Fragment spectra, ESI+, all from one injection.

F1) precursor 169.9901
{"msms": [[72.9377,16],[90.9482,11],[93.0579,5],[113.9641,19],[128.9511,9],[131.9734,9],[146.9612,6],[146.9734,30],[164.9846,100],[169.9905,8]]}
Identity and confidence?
Likely inorganic or metal-containing ion. RT = 18 s

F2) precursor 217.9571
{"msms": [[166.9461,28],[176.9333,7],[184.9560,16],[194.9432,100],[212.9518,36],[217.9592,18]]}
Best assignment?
Likely inorganic or metal-containing ion. RT = 25 s

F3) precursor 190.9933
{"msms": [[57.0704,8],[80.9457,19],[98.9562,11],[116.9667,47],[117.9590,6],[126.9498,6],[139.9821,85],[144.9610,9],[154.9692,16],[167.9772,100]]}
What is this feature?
Likely inorganic or metal-containing ion. RT = 27 s

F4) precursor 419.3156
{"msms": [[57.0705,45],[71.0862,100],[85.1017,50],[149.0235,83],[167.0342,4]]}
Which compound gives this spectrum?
C26H43O4+; most likely C26H42O4 as [M+H]+. No structure assigned. Likely class: Benzene and substituted derivatives. RT = 7 s.
Fragment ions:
57.0705 C4H9+
71.0862 C5H11+
85.1017 C6H13+
149.0235 C8H5O3+
167.0342 C8H7O4+
Structure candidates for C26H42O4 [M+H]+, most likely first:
Diisononyl phthalate, CC(C)CCCCCCOC(=O)c1ccccc1C(=O)OCCCCCCC(C)C: 0.30
Bis(3,5,5-trimethylhexyl) phthalate, CC(CCOC(=O)c1ccccc1C(=O)OCCC(C)CC(C)(C)C)CC(C)(C)C: 0.05
bis(2,4-dimethylheptyl) benzene-1,2-dicarboxylate, CCCC(C)CC(C)COC(=O)c1ccccc1C(=O)OCC(C)CC(C)CCC: 0.03
something else: 0.62

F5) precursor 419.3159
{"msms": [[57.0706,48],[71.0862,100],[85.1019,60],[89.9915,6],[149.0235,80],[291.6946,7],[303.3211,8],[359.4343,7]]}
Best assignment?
C26H43O4+; most likely C26H42O4 as [M+H]+. No structure assigned. Likely class: Benzene and substituted derivatives. RT = 30 s.
Fragment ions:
57.0706 C4H9+
71.0862 C5H11+
85.1019 C6H13+
149.0235 C8H5O3+
Structure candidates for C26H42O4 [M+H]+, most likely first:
Diisononyl phthalate, CC(C)CCCCCCOC(=O)c1ccccc1C(=O)OCCCCCCC(C)C: 0.30
Bis(3,5,5-trimethylhexyl) phthalate, CC(CCOC(=O)c1ccccc1C(=O)OCCC(C)CC(C)(C)C)CC(C)(C)C: 0.05
bis(2,4-dimethylheptyl) benzene-1,2-dicarboxylate, CCCC(C)CC(C)COC(=O)c1ccccc1C(=O)OCC(C)CC(C)CCC: 0.03
something else: 0.62

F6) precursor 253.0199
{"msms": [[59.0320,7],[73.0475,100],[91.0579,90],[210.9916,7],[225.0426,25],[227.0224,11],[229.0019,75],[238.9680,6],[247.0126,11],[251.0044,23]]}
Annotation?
Reads as iron adduct ion (FeC7H17O4S+). RT = 7 s

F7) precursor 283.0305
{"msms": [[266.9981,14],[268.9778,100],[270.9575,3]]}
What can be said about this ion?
Likely inorganic or metal-containing ion. RT = 11 s

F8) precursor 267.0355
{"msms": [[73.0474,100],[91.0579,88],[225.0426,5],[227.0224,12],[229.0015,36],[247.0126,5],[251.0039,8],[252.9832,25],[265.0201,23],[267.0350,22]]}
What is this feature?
Likely metal adduct ion. This scan alone may not settle the call. RT = 12 s

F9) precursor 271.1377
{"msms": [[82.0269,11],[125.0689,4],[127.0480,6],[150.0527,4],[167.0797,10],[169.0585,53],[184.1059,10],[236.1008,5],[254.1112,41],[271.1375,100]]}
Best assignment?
[M+Na]+ of C9H20N4O4, probably Negamycin, CN(CC(=O)O)NC(=O)CC(N)CC(O)CN. Likely class: Carboxylic acids and derivatives. RT = 33 s.
Fragment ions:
82.0269 C2H5NNaO+
125.0689 C4H10N2NaO+
127.0480 C3H8N2NaO2+
150.0527 C6H9NNaO2+
167.0797 C6H12N2NaO2+
169.0585 C5H10N2NaO3+
184.1059 C6H15N3NaO2+ loss of C3H5NO2
254.1112 C9H17N3NaO4+ loss of NH3
271.1375 precursor
Structure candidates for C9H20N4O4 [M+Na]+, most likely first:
Negamycin, CN(CC(=O)O)NC(=O)CC(N)CC(O)CN: 0.76
something else: 0.24

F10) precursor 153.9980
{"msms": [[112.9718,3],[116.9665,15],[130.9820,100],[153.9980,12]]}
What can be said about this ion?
Likely inorganic or metal-containing ion. RT = 19 s

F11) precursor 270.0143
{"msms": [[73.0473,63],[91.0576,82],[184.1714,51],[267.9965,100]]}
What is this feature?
Likely siloxane background ion. This scan alone may not settle the call. RT = 9 s

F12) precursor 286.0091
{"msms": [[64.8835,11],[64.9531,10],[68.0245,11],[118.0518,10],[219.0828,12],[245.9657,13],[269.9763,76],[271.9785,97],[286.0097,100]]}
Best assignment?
Likely inorganic or metal-containing ion. RT = 15 s

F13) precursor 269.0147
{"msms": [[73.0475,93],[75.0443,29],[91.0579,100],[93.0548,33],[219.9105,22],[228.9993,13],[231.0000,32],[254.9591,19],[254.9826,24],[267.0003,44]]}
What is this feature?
No confident formula. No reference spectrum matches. RT = 15 s

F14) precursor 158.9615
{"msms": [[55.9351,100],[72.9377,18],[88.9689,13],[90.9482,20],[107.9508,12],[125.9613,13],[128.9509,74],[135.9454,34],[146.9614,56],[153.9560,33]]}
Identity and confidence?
Likely inorganic or metal-containing ion. RT = 18 s

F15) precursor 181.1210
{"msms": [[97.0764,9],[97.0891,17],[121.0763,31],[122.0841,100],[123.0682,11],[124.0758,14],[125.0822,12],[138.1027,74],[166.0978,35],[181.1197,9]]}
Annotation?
Fragments with one fitting formula: 166.0978 C8H12N3O+, 138.1027 C7H12N3+, 125.0822 C5H9N4+, 124.0758 C7H10NO+, 121.0763 C7H9N2+. No confident formula. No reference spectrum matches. RT = 3 s

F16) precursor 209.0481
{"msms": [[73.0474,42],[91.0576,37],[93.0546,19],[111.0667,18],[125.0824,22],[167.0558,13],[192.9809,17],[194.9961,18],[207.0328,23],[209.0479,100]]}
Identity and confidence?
Likely metal adduct ion. RT = 12 s

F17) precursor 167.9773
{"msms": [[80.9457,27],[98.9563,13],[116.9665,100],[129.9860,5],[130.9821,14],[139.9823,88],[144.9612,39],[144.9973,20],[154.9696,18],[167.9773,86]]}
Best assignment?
Likely inorganic or metal-containing ion. RT = 19 s

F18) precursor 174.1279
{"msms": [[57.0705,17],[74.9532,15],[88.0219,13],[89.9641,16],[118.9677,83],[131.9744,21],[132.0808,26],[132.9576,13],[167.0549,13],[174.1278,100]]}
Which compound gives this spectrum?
Ion formula probably C12H16N+. Much of the strong signal is not assigned to this ion. RT = 17 s

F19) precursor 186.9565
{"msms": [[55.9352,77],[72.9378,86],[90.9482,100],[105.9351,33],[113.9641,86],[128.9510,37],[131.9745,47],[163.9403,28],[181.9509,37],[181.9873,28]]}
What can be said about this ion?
Likely inorganic or metal-containing ion. RT = 23 s

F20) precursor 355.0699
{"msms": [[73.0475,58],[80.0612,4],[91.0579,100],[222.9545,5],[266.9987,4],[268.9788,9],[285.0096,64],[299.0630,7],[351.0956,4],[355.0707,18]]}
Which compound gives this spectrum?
Likely siloxane background ion. RT = 10 s

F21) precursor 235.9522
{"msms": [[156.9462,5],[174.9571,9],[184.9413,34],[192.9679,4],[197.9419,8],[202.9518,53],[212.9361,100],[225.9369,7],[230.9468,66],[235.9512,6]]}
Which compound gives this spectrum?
Likely inorganic or metal-containing ion. RT = 31 s

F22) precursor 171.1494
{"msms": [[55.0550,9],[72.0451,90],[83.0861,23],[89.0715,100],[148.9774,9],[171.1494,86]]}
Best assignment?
C9H19N2O+; most likely C9H18N2O as [M+H]+. No structure assigned. RT = 24 s.
Fragment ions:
55.0550 C4H7+
72.0451 C3H6NO+ loss of C6H13N
83.0861 C6H11+ loss of C3H8N2O
89.0715 C3H9N2O+ loss of C6H10
171.1494 precursor
Structure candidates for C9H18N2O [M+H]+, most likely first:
3-Cyclohexyl-1,1-dimethylurea, CN(C)C(=O)NC1CCCCC1: 0.14
something else: 0.86

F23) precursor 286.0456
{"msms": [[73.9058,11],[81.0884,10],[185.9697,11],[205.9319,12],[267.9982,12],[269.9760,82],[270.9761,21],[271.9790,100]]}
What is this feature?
Likely inorganic or metal-containing ion. This scan alone may not settle the call. RT = 14 s

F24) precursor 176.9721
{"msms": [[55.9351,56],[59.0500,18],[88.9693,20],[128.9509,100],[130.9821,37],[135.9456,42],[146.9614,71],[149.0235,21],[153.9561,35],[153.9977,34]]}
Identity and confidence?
Likely inorganic or metal-containing ion. RT = 30 s

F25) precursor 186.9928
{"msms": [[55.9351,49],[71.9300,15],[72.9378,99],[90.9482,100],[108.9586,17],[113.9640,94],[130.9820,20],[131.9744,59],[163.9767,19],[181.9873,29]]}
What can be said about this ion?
Likely inorganic or metal-containing ion. RT = 18 s

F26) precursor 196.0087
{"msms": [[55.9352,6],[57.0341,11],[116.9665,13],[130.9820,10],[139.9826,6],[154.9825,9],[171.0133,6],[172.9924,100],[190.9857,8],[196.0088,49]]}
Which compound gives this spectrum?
Likely inorganic or metal-containing ion. RT = 19 s

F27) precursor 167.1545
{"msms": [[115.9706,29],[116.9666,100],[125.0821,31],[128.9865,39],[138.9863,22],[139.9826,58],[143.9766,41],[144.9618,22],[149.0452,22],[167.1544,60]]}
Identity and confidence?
Ion formula probably C10H19N2+. The call may need more than this one scan. Much of the strong signal is not assigned to this ion. RT = 18 s

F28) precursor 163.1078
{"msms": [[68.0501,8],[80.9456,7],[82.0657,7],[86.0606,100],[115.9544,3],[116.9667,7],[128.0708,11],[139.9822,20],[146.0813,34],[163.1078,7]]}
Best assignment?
C6H15N2O3+; most likely C6H14N2O3 as [M+H]+. No structure assigned. Likely class: Carboxylic acids and derivatives. RT = 32 s.
Fragment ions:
68.0501 C4H6N+ loss of C2H9NO3
82.0657 C5H8N+ loss of CH7NO3
86.0606 C4H8NO+ loss of C2H7NO2
128.0708 C6H10NO2+ loss of H2O + NH3
146.0813 C6H12NO3+ loss of NH3
163.1078 precursor

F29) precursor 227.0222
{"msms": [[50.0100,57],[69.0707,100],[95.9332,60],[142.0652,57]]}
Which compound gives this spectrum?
Likely siloxane background ion. This scan alone may not settle the call. RT = 8 s

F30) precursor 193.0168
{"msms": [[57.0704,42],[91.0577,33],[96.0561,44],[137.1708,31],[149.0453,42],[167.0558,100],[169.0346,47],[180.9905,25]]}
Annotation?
Likely siloxane background ion. RT = 3 s

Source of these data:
Instrument: Q Exactive HF
Preparation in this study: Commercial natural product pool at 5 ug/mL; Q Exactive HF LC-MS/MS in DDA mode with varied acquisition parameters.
This injection: method: DDA, apex trigger off; dose: 5 ug/mL; material: commercial natural products pool
Title: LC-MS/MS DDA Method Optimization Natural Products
Tags: Natural compounds, Parameters, DDA
Accession: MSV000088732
